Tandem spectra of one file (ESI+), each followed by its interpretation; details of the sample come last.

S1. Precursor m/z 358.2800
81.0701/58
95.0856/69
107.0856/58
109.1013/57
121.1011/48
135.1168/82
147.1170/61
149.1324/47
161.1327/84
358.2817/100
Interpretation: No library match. Formula: undetermined. By mass alone: 149.1324 C11H17+, 147.1170 C11H15+, 135.1168 C10H15+, 121.1011 C9H13+, 109.1013 C8H13+, 107.0856 C8H11+, 95.0856 C7H11+, 81.0701 C6H9+. RT 5.0 min.

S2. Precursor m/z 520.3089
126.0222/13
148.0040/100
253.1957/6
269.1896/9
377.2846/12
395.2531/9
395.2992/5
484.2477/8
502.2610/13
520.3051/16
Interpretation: Tentative composition C27H47NNaO5S+. A better scan would help confirm this. Estimated probability 0.66. RT 4.4 min.
Peaks: 520.3051 precursor; 395.2992 C24H43O2S+ (C3H4NNaO3 lost); 377.2846 C22H42NaOS+ (C5H5NO4 lost); 269.1896 C19H25O+; 126.0222 C2H8NO3S+

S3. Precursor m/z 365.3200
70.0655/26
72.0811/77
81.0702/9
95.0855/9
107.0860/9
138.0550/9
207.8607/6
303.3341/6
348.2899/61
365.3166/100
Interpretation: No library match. Formula: undetermined. By mass alone: 138.0550 C7H8NO2+, 107.0860 C8H11+, 95.0855 C7H11+, 81.0702 C6H9+, 72.0811 C4H10N+, 70.0655 C4H8N+. RT 4.5 min.

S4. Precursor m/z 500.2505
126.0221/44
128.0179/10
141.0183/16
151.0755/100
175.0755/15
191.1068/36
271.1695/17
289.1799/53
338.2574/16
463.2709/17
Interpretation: Ion C24H38NO10+, likely [M+NH4]+ of C24H34O10; structure open. Estimated probability 0.71. RT 4.2 min.
Peaks: 289.1799 C18H25O3+; 271.1695 C18H23O2+; 191.1068 C12H15O2+; 175.0755 C11H11O2+; 151.0755 C9H11O2+; 141.0183 C6H5O4+

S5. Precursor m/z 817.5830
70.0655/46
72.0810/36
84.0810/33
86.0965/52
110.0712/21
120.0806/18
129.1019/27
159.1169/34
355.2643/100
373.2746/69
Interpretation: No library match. Formula: undetermined. By mass alone: 159.1169 C12H15+, 120.0806 C8H10N+, 110.0712 C5H8N3+, 86.0965 C5H12N+, 84.0810 C5H10N+, 72.0810 C4H10N+, 70.0655 C4H8N+. RT 4.6 min.

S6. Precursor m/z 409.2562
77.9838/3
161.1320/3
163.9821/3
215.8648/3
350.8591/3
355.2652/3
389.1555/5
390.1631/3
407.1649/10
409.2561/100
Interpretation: Tentative composition C21H38NaO6+. Another ion of the same compound would help confirm this. RT 5.0 min.

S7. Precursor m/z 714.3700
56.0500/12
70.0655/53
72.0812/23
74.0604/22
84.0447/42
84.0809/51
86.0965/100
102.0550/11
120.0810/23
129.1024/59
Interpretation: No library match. Formula: undetermined. By mass alone: 129.1024 C6H13N2O+, 120.0810 C8H10N+, 102.0550 C4H8NO2+, 86.0965 C5H12N+, 84.0809 C5H10N+, 84.0447 C4H6NO+, 74.0604 C3H8NO+, 72.0812 C4H10N+, 70.0655 C4H8N+, 56.0500 C3H6N+. RT 4.3 min.

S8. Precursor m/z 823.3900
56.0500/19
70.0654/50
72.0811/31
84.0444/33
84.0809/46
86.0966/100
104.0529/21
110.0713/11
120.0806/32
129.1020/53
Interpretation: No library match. Formula: undetermined. By mass alone: 120.0806 C8H10N+, 110.0713 C5H8N3+, 86.0966 C5H12N+, 84.0809 C5H10N+, 84.0444 C4H6NO+, 72.0811 C4H10N+, 70.0654 C4H8N+, 56.0500 C3H6N+. RT 4.3 min.

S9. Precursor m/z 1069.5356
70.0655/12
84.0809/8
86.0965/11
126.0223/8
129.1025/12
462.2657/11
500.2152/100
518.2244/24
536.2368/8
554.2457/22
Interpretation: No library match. Formula: undetermined. By mass alone: 129.1025 C6H13N2O+, 86.0965 C5H12N+, 84.0809 C5H10N+, 70.0655 C4H8N+. RT 4.2 min.

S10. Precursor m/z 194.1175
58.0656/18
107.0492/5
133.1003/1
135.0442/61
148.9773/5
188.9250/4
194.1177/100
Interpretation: [M]+ of C11H16NO2; best candidate, uncertain: (4-carboxyphenyl)methyl-trimethylazanium, C[N+](C)(C)Cc1ccc(C(=O)O)cc1. Estimated probability 0.57. RT 5.1 min.
Peaks: 194.1177 precursor; 135.0442 C8H7O2+ (C3H9N lost); 107.0492 C7H7O+ (C4H9NO lost); 58.0656 C3H8N+ (C8H8O2 lost)
Chance of each structure for C11H16NO2 [M]+: (4-carboxyphenyl)methyl-trimethylazanium, C[N+](C)(C)Cc1ccc(C(=O)O)cc1: 0.57; (3-carboxyphenyl)methyl-trimethylazanium, C[N+](C)(C)Cc1cccc(C(=O)O)c1: 0.06; other: 0.37

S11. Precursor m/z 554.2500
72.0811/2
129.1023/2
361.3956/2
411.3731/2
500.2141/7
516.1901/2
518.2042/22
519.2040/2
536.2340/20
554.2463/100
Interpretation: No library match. Formula: undetermined. By mass alone: 129.1023 C6H13N2O+, 72.0811 C4H10N+. RT 4.7 min.

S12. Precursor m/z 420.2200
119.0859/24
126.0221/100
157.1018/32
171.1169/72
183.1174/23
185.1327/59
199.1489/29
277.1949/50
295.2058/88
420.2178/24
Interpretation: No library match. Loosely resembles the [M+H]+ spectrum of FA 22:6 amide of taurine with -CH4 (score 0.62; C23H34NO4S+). Ranked ion formulas (unconfirmed): C23H34NO4S+ 0.87. If right, neutral C23H33NO4S, [M+H]+. Assuming C23H34NO4S+: peaks explained: 295.2058 C21H27O+, 277.1949 C21H25+, 199.1489 C15H19+, 185.1327 C14H17+, 183.1174 C14H15+, 171.1169 C13H15+, 157.1018 C12H13+, 126.0221 C2H8NO3S+, 119.0859 C9H11+. RT 4.1 min.

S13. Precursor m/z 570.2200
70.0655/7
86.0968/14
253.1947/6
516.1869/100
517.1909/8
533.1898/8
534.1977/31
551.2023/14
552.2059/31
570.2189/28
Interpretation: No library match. Formula: undetermined. By mass alone: 86.0968 C5H12N+, 70.0655 C4H8N+. RT 4.2 min.

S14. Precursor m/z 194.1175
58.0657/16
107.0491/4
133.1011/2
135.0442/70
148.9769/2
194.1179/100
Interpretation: [M]+ of C11H16NO2; best candidate, uncertain: (4-carboxyphenyl)methyl-trimethylazanium, C[N+](C)(C)Cc1ccc(C(=O)O)cc1. Estimated probability 0.58. RT 4.4 min.
Peaks: 194.1179 precursor; 135.0442 C8H7O2+ (C3H9N lost); 107.0491 C7H7O+ (C4H9NO lost); 58.0657 C3H8N+ (C8H8O2 lost)
Chance of each structure for C11H16NO2 [M]+: (4-carboxyphenyl)methyl-trimethylazanium, C[N+](C)(C)Cc1ccc(C(=O)O)cc1: 0.58; (3-carboxyphenyl)methyl-trimethylazanium, C[N+](C)(C)Cc1cccc(C(=O)O)c1: 0.06; other: 0.36

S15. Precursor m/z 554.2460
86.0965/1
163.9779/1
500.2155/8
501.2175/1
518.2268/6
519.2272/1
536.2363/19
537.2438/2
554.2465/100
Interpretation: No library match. Formula: undetermined. Mass differences fit H2O to 536.2363, 2 H2O to 518.2268, 3 H2O to 500.2155. By mass alone: 86.0965 C5H12N+. RT 4.2 min.

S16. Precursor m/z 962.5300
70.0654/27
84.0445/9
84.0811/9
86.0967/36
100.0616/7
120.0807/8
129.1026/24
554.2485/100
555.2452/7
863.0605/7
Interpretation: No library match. Formula: undetermined. By mass alone: 129.1026 C6H13N2O+, 120.0807 C8H10N+, 86.0967 C5H12N+, 84.0811 C5H10N+, 84.0445 C4H6NO+, 70.0654 C4H8N+. RT 4.5 min.

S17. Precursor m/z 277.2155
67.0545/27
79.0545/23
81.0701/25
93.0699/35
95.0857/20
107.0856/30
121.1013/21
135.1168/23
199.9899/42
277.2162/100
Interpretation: Ion formula C18H29O2+; adduct and structure open. Class: Fatty Acyls. Estimated probability 1.00. RT 4.3 min.
Peaks: 277.2162 precursor; 135.1168 C10H15+ (C8H14O2 lost); 121.1013 C9H13+ (C9H16O2 lost); 107.0856 C8H11+ (C10H18O2 lost); 95.0857 C7H11+ (C11H18O2 lost); 93.0699 C7H9+ (C11H20O2 lost); 81.0701 C6H9+ (C12H20O2 lost); 79.0545 C6H7+ (C12H22O2 lost); 67.0545 C5H7+

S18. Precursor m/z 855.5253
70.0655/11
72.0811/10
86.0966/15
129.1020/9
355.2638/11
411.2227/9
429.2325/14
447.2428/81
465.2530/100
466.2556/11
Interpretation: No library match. Formula: undetermined. By mass alone: 86.0966 C5H12N+, 72.0811 C4H10N+, 70.0655 C4H8N+. RT 4.9 min.

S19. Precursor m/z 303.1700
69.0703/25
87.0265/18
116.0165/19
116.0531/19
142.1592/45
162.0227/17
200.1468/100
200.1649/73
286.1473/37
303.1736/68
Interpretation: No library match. Formula: undetermined. By mass alone: 142.1592 C9H20N+, 69.0703 C5H9+. RT 4.7 min.

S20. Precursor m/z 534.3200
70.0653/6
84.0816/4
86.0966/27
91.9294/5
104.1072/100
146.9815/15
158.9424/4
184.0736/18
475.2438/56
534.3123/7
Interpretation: Probably PC 18:2, C26H48NO8P, as [M+H]+. A better scan would help confirm this. Estimated probability 0.73. RT 5.0 min.
Peaks: 184.0736 C5H15NO4P+; 104.1072 C5H14NO+; 86.0966 C5H12N+; 70.0653 C4H8N+

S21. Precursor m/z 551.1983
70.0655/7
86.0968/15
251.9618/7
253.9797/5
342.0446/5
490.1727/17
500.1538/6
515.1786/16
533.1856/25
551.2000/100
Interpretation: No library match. Formula: undetermined. Mass differences fit 2 H2O to 515.1786. By mass alone: 86.0968 C5H12N+, 70.0655 C4H8N+. RT 4.1 min.

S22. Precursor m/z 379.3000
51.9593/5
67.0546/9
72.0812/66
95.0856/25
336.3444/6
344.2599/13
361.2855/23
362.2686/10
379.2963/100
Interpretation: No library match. Formula: undetermined. By mass alone: 95.0856 C7H11+, 72.0812 C4H10N+, 67.0546 C5H7+. RT 4.4 min.

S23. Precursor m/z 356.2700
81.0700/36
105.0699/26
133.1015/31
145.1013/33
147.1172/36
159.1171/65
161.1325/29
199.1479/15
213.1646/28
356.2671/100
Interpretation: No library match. Ranked ion formulas (unconfirmed): C22H34N3O+ 0.28. By mass alone: 161.1325 C12H17+, 159.1171 C12H15+, 147.1172 C11H15+, 145.1013 C11H13+, 133.1015 C10H13+, 105.0699 C8H9+, 81.0700 C6H9+. RT 4.4 min.

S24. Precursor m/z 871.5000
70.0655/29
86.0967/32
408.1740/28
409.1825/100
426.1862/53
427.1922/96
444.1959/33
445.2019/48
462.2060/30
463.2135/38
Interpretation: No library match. Formula: undetermined. By mass alone: 86.0967 C5H12N+, 70.0655 C4H8N+. RT 4.9 min.

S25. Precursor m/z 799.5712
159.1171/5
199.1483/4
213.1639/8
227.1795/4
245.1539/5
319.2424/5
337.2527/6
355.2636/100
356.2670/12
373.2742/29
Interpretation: Tentative composition C48H79O9+. Another ion of the same compound would help confirm this. Estimated probability 0.88. RT 4.9 min.
Peaks: 373.2742 C24H37O3+; 355.2636 C24H35O2+; 337.2527 C24H33O+; 319.2424 C24H31+; 245.1539 C16H21O2+; 213.1639 C16H21+; 199.1483 C15H19+; 159.1171 C12H15+

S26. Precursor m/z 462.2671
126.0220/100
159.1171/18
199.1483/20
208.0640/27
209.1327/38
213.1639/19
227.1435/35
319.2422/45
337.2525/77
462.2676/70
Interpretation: Tentative composition C26H40NO4S+. Estimated probability 0.64. RT 4.1 min.
Peaks: 462.2676 precursor; 337.2525 C24H33O+ (C2H7NO3S lost); 319.2422 C24H31+ (C2H9NO4S lost); 227.1435 C16H19O+; 213.1639 C16H21+; 209.1327 C16H17+; 208.0640 C7H14NO4S+; 199.1483 C15H19+; 159.1171 C12H15+; 126.0220 C2H8NO3S+

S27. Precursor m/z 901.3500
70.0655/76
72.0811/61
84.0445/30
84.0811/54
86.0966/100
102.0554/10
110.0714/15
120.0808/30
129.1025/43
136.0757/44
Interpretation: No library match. Formula: undetermined. By mass alone: 136.0757 C8H10NO+, 129.1025 C6H13N2O+, 120.0808 C8H10N+, 110.0714 C5H8N3+, 102.0554 C4H8NO2+, 86.0966 C5H12N+, 84.0811 C5H10N+, 84.0445 C4H6NO+, 72.0811 C4H10N+, 70.0655 C4H8N+. RT 4.3 min.

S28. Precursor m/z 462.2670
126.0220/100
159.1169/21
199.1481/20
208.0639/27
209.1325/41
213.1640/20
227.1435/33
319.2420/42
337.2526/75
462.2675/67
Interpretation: Tentative composition C26H40NO4S+. Estimated probability 0.64. RT 4.7 min.
Peaks: 462.2675 precursor; 337.2526 C24H33O+ (C2H7NO3S lost); 319.2420 C24H31+ (C2H9NO4S lost); 227.1435 C16H19O+; 213.1640 C16H21+; 209.1325 C16H17+; 208.0639 C7H14NO4S+; 199.1481 C15H19+; 159.1169 C12H15+; 126.0220 C2H8NO3S+

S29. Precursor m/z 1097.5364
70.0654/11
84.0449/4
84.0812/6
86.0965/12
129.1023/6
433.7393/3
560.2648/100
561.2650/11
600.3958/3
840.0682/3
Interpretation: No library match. Formula: undetermined. By mass alone: 129.1023 C6H13N2O+, 86.0965 C5H12N+, 84.0812 C5H10N+, 70.0654 C4H8N+. RT 4.3 min.

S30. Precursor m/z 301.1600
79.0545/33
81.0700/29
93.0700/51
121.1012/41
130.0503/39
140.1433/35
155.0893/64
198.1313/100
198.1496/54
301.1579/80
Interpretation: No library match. Formula: undetermined. By mass alone: 140.1433 C9H18N+, 130.0503 C5H8NO3+, 121.1012 C9H13+, 93.0700 C7H9+, 81.0700 C6H9+, 79.0545 C6H7+. RT 4.7 min.

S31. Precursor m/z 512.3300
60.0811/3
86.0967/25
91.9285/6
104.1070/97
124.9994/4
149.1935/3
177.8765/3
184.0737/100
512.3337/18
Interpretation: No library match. Formula: undetermined. By mass alone: 104.1070 C5H14NO+, 86.0967 C5H12N+. RT 5.0 min.

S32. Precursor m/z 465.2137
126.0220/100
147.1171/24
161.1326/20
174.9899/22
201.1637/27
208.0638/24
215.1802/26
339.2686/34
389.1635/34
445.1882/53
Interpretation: Tentative composition C25H29N4O5+. This spectrum alone may not be enough to confirm it. Estimated probability 0.57. RT 4.9 min.
Peaks: 389.1635 C24H23NO4+•; 215.1802 C16H23+; 208.0638 C13H8N2O+•; 201.1637 C15H21+; 161.1326 C12H17+; 147.1171 C11H15+

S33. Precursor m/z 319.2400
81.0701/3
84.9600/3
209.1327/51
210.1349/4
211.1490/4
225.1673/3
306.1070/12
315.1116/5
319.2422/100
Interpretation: Tentative composition C16H35N2O2S+. May be an in-source fragment. Estimated probability 0.70. RT 4.2 min.
Peaks: 319.2422 precursor; 225.1673 C14H25S+ (C2H10N2O2 lost); 209.1327 C8H21N2O2S+ (C8H14 lost); 81.0701 C6H9+

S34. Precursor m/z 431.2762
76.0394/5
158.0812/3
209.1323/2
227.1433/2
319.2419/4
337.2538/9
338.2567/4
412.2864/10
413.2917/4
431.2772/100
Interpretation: Ion formula C24H40NaO5+; adduct and structure open. Class: Steroids and steroid derivatives. Estimated probability 0.94. RT 4.4 min.
Peaks: 431.2772 precursor; 337.2538 C24H33O+ (H7NaO4 lost); 227.1433 C16H19O+; 209.1323 C16H17+

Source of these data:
Species: Mus musculus
Acquired on: Q Exactive
Study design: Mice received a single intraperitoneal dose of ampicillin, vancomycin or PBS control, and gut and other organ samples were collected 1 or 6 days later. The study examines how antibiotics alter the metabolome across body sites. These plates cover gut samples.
Sample: method: reverse phase C18, positive ESI, Q Exactive; extract: methanol-water (1:1); material: stomach
Project: ABX 3D Mouse Plates 1-16
